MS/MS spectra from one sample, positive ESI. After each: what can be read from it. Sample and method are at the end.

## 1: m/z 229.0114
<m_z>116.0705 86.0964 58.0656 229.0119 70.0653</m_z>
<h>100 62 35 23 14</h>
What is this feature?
No confident formula. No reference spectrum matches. Observed at 1.0 min.

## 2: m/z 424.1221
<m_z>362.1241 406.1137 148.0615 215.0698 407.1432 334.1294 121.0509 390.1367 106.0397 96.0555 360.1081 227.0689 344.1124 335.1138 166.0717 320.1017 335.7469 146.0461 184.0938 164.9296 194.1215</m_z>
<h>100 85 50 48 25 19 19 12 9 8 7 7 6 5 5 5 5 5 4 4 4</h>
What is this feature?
Fragments with one fitting formula: 166.0717 C6H8N5O+, 148.0615 C6H6N5+, 121.0509 C5H5N4+, 106.0397 C5H4N3+, 96.0555 C4H6N3+. No confident formula. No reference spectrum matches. Observed at 1.4 min.

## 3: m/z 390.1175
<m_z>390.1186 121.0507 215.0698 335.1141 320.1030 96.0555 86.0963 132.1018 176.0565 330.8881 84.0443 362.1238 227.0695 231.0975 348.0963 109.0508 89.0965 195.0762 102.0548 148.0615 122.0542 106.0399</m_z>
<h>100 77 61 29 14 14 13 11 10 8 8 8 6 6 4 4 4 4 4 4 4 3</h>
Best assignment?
Fragments with one fitting formula: 132.1018 C6H14NO2+, 121.0507 C5H5N4+, 109.0508 C4H5N4+, 102.0548 C4H8NO2+, 96.0555 C4H6N3+, 86.0963 C5H12N+, 84.0443 C4H6NO+. Possible markers: 86.0963 (leucine or isoleucine immonium). No confident formula. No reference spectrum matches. Observed at 1.0 min.

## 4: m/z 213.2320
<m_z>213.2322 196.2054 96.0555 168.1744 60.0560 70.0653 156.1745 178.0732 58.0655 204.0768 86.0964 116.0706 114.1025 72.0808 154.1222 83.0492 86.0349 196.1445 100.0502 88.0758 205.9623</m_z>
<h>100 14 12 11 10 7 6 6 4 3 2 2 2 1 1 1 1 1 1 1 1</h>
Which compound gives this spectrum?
[M+H]+ of C13H28N2; a weak lead is CCCCCC=CCCCNCCCN or something close to it. A better scan would help confirm this. Estimated probability 0.52. Observed at 1.0 min.
Ranked candidates for C13H28N2 [M+H]+: CCCCCC=CCCCNCCCN: 0.52; 3-[(3R)-3-methylazecan-1-yl]propan-1-amine, CC1CCCCCCCN(CCCN)C1: 0.05; none of these: 0.43
Fragment ions: 213.2322: C13H29N2+ (precursor); 196.2054: C13H26N+ loss of NH3; 168.1744: C11H22N+ loss of C2H7N; 156.1745: C10H22N+ loss of C3H7N; 86.0964: C5H12N+; 72.0808: C4H10N+; 70.0653: C4H8N+; 58.0655: C3H8N+

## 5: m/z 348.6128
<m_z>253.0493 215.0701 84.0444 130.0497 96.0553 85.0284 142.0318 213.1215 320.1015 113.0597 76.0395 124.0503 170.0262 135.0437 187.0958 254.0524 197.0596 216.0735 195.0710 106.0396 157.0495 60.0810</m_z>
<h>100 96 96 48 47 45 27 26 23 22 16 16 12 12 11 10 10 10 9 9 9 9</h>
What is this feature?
Fragments with one fitting formula: 130.0497 C5H8NO3+, 124.0503 C5H6N3O+, 113.0597 C6H9O2+, 106.0396 C5H4N3+, 96.0553 C4H6N3+, 85.0284 C4H5O2+, 84.0444 C4H6NO+, 76.0395 C2H6NO2+, 60.0810 C3H10N+. Possible markers: 85.0284 (the acylcarnitine marker), 84.0444 (glutamate or glutamine fragment). No confident formula. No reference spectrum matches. Observed at 1.0 min.

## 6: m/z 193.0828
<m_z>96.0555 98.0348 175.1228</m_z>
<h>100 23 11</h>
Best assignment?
Fragments with one fitting formula: 98.0348 C3H4N3O+, 96.0555 C4H6N3+. No confident formula. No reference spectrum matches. Observed at 1.1 min.

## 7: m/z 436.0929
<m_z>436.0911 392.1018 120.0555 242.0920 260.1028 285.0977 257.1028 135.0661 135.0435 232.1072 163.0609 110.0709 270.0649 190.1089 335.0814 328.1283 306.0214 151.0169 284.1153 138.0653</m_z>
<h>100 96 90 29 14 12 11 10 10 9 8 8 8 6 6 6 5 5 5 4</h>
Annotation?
Neutral losses: CO2 to 392.1018. Fragments with one fitting formula: 163.0609 C7H7N4O+, 135.0661 C6H7N4+, 120.0555 C6H6N3+, 110.0709 C5H8N3+. No confident formula. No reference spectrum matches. Observed at 1.0 min.

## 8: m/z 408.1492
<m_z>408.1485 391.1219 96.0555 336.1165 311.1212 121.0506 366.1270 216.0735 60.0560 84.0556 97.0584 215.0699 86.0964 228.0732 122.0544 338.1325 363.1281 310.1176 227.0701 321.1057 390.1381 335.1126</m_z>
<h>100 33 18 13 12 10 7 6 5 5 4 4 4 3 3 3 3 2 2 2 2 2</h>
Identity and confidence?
Neutral losses: NH3 to 391.1219. Fragments with one fitting formula: 121.0506 C5H5N4+, 96.0555 C4H6N3+, 86.0964 C5H12N+, 84.0556 C3H6N3+. Formula candidates: C15H23N5NaO7+, score 0.30. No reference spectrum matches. Observed at 0.9 min.

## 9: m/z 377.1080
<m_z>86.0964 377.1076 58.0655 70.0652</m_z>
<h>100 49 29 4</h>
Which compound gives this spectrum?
Fragments with one fitting formula: 86.0964 C5H12N+, 58.0655 C3H8N+. Possible markers: 86.0964 (leucine or isoleucine immonium). No confident formula. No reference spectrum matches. Observed at 0.9 min.

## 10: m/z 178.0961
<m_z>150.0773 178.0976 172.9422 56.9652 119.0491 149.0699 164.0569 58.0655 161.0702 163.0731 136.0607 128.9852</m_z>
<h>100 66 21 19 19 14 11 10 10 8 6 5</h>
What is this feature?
Neutral losses: NH3 to 161.0702. Fragments with one fitting formula: 150.0773 C6H8N5+, 58.0655 C3H8N+. No confident formula. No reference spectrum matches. Observed at 1.3 min.

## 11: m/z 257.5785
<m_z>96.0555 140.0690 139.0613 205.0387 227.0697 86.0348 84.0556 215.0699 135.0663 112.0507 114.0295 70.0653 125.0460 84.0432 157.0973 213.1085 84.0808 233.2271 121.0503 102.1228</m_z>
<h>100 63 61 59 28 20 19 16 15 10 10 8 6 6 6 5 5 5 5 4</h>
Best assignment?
No confident formula. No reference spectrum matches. Observed at 1.0 min.

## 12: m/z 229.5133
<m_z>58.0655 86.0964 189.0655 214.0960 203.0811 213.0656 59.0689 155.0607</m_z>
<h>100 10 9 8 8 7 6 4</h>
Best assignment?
No confident formula. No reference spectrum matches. Observed at 1.3 min.

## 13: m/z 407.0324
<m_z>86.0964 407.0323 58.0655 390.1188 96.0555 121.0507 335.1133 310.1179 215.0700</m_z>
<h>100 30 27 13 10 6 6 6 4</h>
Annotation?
Likely formula C15H24Br2N2O ([M+H]+, ion C15H25Br2N2O+). A better scan would help confirm this. Estimated probability 0.70. Observed at 0.8 min.
Ranked candidates for C15H24Br2N2O [M+H]+: Aplysamine-1, CN(C)CCCOc1c(Br)cc(CCN(C)C)cc1Br: 0.27; CCC(N)Cc1cc(Br)c(OCCCN(C)C)c(Br)c1: 0.03; none of these: 0.70
Fragment ions: 407.0323: C15H25Br2N2O+ (precursor); 86.0964: C5H12N+; 58.0655: C3H8N+

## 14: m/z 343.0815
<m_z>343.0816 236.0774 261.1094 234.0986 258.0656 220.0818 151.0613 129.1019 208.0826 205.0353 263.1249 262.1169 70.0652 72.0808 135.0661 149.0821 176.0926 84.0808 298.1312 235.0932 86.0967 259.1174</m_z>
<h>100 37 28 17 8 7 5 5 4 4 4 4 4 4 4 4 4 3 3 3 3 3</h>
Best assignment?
Neutral losses: SO3 to 263.1249. Fragments with one fitting formula: 151.0613 C6H7N4O+, 149.0821 C7H9N4+, 135.0661 C6H7N4+, 129.1019 C6H13N2O+, 86.0967 C5H12N+, 84.0808 C5H10N+, 72.0808 C4H10N+, 70.0652 C4H8N+. No confident formula. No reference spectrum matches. Observed at 0.8 min.

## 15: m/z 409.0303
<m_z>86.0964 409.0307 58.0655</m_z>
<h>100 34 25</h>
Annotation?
Fragments with one fitting formula: 86.0964 C5H12N+, 58.0655 C3H8N+. Possible markers: 86.0964 (leucine or isoleucine immonium). No confident formula. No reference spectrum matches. Observed at 0.8 min.

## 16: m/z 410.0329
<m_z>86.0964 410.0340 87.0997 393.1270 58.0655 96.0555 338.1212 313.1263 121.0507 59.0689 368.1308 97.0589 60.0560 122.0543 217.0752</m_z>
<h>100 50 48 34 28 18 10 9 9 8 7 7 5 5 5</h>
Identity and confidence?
Fragments with one fitting formula: 121.0507 C5H5N4+, 96.0555 C4H6N3+, 86.0964 C5H12N+, 58.0655 C3H8N+. Possible markers: 86.0964 (leucine or isoleucine immonium). No confident formula. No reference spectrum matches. Observed at 0.9 min.

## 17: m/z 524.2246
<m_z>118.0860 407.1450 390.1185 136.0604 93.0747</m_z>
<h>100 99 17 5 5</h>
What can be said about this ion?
Fragments with one fitting formula: 118.0860 C5H12NO2+. Formula candidates: C27H35NNaO8+, score 0.17. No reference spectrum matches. Observed at 1.1 min.

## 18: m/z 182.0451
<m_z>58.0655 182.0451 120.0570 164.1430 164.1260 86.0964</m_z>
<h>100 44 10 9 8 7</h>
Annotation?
Formula candidates: C8H8NO4+, score 0.67. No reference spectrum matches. Observed at 0.8 min.

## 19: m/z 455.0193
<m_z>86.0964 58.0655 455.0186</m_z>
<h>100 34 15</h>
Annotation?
Fragments with one fitting formula: 86.0964 C5H12N+, 58.0655 C3H8N+. Possible markers: 86.0964 (leucine or isoleucine immonium). No confident formula. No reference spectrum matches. Observed at 1.0 min.

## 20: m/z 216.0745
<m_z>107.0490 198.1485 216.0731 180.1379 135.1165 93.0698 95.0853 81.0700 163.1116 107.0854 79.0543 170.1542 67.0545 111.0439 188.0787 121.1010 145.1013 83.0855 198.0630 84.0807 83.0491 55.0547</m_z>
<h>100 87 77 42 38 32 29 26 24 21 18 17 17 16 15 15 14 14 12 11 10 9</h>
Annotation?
Neutral losses: H2O to 198.0630, CO to 188.0787. Fragments with one fitting formula: 145.1013 C11H13+, 111.0439 C6H7O2+, 107.0490 C7H7O+, 95.0853 C7H11+, 93.0698 C7H9+, 84.0807 C5H10N+, 83.0491 C5H7O+, 81.0700 C6H9+, 79.0543 C6H7+, 67.0545 C5H7+. No confident formula. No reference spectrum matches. Observed at 1.1 min.

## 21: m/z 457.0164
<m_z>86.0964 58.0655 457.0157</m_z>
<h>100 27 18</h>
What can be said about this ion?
Fragments with one fitting formula: 86.0964 C5H12N+, 58.0655 C3H8N+. Possible markers: 86.0964 (leucine or isoleucine immonium). Formula candidates: C11H15N4O12P2+, score 0.14. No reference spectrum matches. Observed at 1.0 min.

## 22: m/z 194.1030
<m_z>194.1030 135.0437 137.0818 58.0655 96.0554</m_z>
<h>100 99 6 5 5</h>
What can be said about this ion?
Fragments with one fitting formula: 137.0818 C6H9N4+, 58.0655 C3H8N+. No confident formula. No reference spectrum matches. Observed at 1.0 min.

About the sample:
Source given for the study: environmental samples
Mass spectrometer: Q Exactive
Method: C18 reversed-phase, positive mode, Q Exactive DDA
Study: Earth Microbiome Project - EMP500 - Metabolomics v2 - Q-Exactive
